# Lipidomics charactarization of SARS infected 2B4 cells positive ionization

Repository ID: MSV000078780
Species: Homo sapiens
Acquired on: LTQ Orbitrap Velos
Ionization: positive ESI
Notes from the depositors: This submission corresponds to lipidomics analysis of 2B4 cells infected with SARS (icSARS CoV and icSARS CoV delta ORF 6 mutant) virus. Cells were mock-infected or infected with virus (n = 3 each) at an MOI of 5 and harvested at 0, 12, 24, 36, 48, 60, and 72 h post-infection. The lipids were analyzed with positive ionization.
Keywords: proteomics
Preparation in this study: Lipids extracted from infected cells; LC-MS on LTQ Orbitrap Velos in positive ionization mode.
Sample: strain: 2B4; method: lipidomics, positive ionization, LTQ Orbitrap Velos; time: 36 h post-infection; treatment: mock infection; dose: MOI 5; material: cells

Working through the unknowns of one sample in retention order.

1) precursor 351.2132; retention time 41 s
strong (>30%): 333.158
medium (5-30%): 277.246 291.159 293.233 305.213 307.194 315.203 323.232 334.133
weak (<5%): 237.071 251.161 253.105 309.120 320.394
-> Best ion formula, uncertain: C20H31O5+. Much of the strong signal is not assigned to this ion.

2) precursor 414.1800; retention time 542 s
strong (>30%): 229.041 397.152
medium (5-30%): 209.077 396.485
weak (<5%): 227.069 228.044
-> Candidate ion formulas, none certain: C20H29N3NaO3S+ 0.11. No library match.

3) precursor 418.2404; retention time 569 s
strong (>30%): 111.043 [C6H7O2+] 129.054 [C6H9O3+] 201.110 [C10H17O4+] 202.114
medium (5-30%): 101.059 [C5H9O2+] 112.047 130.057 147.064 [C6H11O4+] 183.100 [C10H15O3+] 184.103 256.162 312.150 330.159 402.216
-> The ion is C20H36NO8+.

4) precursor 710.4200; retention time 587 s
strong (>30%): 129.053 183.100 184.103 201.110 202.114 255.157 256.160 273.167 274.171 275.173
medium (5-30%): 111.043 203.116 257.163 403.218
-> Fragments with one fitting formula: 129.053 C6H9O3+, 111.043 C6H7O2+. No confident formula. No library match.

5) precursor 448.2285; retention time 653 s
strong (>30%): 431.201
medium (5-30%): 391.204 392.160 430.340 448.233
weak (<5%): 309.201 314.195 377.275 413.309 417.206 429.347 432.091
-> Neutral losses: NH3 to 431.201. No confident formula. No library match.

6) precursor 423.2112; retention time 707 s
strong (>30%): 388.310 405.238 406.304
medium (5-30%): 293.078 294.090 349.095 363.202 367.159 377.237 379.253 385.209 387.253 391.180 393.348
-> Best ion formula, uncertain: C24H32NaO5+. This ion alone may not settle the call. Much of the strong signal is not assigned to this ion.

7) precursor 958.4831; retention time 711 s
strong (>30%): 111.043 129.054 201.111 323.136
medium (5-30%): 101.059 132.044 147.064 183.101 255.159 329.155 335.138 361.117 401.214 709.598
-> Fragments with one fitting formula: 129.054 C6H9O3+, 111.043 C6H7O2+, 101.059 C5H9O2+. No confident formula. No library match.

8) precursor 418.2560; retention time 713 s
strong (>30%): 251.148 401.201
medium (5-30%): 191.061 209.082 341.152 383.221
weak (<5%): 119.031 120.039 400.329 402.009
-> The ion is C24H36NO5+. This scan alone may not settle the call. Much of the strong signal is not assigned to this ion.
